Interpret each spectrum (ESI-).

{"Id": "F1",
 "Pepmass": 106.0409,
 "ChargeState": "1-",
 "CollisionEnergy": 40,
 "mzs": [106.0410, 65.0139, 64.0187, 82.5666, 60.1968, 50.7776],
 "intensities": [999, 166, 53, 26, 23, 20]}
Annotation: Likely formula C5H5N3 ([M-H]-, ion C5H4N3-). Eluted at 7.6 min.
Peak formulas, by exact mass: 106.0410 precursor; 65.0139 C3HN2-; 64.0187 C4H2N-

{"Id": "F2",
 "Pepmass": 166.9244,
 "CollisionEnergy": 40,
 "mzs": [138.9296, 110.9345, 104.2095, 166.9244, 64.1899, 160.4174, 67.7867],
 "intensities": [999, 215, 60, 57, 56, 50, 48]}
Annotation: Likely inorganic or metal-containing ion. A better scan would help confirm this. Eluted at 7.6 min.

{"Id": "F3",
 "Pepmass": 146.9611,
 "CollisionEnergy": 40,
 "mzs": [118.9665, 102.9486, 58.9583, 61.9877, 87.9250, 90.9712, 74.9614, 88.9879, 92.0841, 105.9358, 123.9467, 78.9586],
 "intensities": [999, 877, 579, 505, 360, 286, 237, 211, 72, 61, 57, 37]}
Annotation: Likely inorganic or metal-containing ion. The spectrum may be mixed. Eluted at 7.6 min.

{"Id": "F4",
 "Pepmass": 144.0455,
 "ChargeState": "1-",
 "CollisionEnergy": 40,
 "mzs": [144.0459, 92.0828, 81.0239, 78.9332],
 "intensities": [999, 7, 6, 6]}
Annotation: Best ion formula, uncertain: C9H6NO-. Eluted at 7.6 min.

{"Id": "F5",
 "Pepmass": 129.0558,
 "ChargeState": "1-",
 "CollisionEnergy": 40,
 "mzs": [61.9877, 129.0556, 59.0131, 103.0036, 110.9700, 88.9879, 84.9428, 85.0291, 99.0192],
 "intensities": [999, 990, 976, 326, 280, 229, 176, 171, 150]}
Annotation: Best ion formula, uncertain: C6H9O3-. Some main peaks are unassigned, so the spectrum may be mixed. Eluted at 7.6 min.

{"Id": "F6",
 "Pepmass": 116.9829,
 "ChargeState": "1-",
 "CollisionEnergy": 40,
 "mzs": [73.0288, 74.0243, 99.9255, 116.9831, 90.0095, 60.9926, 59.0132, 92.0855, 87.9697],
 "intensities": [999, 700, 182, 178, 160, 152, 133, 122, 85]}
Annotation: Best ion formula, uncertain: C3HO5-. A better scan would help confirm this. Some main peaks are unassigned, so the spectrum may be mixed. Eluted at 7.6 min.

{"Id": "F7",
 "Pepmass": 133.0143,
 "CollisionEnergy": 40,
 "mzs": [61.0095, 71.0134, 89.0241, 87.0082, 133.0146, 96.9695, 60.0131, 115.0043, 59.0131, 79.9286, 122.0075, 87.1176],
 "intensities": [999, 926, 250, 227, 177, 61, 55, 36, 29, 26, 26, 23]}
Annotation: The ion is C4H5O5-. The spectrum may be mixed. Eluted at 7.6 min.
Peak formulas, by exact mass: 133.0146 precursor; 89.0241 C3H5O3-; 87.0082 C3H3O3-; 71.0134 C3H3O2-

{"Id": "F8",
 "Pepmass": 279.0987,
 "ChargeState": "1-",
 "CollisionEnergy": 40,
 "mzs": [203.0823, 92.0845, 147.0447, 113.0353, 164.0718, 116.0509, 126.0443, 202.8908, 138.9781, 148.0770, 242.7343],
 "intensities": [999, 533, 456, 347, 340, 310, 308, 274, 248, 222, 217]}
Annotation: Best ion formula, uncertain: C13H15N2O5-. Eluted at 7.6 min.
Peak formulas, by exact mass: 203.0823 C11H11N2O2-; 164.0718 C9H10NO2-; 148.0770 C9H10NO-; 147.0447 C9H7O2-; 126.0443 C5H6N2O2-•; 116.0509 C8H6N-; 113.0353 C4H5N2O2-

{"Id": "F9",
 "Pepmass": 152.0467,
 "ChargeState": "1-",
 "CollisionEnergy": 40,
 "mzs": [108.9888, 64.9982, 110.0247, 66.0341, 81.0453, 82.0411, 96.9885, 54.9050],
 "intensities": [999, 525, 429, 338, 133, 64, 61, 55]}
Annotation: Best ion formula, uncertain: C6H6N3O2-. Some main peaks are unassigned, so the spectrum may be mixed. Eluted at 7.6 min.

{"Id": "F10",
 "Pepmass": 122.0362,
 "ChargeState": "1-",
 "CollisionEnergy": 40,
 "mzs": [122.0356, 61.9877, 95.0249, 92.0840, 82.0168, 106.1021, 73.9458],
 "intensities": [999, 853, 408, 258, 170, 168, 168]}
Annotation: Best ion formula, uncertain: C5H4N3O-. May be an in-source fragment. Eluted at 7.7 min.

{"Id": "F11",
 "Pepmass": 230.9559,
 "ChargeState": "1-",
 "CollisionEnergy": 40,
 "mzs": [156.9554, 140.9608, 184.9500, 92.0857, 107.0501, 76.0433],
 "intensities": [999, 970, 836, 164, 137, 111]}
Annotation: Likely inorganic or metal-containing ion. A better scan would help confirm this. Eluted at 7.7 min.

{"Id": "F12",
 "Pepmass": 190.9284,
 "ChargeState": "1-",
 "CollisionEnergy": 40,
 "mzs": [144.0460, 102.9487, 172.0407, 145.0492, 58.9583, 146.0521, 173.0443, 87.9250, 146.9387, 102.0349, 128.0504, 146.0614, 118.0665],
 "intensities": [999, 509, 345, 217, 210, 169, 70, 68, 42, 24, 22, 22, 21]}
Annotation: Likely inorganic or metal-containing ion. A better scan would help confirm this. Eluted at 7.7 min.

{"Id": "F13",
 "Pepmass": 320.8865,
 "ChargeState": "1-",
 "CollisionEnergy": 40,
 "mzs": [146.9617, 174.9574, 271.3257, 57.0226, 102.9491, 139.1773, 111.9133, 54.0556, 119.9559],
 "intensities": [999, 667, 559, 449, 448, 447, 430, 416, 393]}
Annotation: Likely inorganic or metal-containing ion. A better scan would help confirm this. Eluted at 7.7 min.

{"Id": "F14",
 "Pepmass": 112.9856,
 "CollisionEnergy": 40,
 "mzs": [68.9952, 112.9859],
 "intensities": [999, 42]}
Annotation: [M-H]- of C2HF3O2, probably Trifluoroacetic acid, O=C(O)C(F)(F)F. Likely class: Carboxylic acids and derivatives. A better scan would help confirm this. Eluted at 7.7 min.
Peak formulas, by exact mass: 112.9859 precursor; 68.9952 CF3-
Possible structures for C2HF3O2 [M-H]- (probability): 0.76 Trifluoroacetic acid, O=C(O)C(F)(F)F; 0.24 something else

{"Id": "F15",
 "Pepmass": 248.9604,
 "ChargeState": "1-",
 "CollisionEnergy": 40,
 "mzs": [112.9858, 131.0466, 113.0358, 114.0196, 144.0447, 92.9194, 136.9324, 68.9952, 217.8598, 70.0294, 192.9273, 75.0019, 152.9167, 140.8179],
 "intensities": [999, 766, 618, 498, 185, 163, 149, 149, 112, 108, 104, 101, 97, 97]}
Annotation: Likely inorganic or metal-containing ion. A better scan would help confirm this. Eluted at 7.7 min.

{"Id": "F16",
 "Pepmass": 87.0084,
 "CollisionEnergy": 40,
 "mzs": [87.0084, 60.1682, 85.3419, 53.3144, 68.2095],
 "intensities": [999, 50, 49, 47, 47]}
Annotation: The ion is C3H3O3-. May be an in-source fragment. Eluted at 7.7 min.

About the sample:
Sample origin: Canis lupus familiaris
MS platform: Thermo Q Exactive Orbitrap
Study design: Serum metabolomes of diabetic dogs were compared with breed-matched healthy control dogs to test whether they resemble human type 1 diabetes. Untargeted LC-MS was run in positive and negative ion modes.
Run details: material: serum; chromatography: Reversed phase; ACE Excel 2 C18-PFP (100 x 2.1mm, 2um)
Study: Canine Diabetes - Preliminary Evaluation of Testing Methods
